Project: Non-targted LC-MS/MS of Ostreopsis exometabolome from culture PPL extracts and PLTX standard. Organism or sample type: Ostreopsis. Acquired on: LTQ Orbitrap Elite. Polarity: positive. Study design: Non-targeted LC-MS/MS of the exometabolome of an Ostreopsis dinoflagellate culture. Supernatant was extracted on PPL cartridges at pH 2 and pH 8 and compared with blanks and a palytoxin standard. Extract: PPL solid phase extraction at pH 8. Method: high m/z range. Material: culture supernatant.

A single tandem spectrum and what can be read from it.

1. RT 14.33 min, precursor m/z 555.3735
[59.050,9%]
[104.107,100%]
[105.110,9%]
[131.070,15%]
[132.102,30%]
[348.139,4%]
The ion is C27H55O11+. This ion alone may not settle the call. Some main peaks are unassigned, so the spectrum may be mixed.
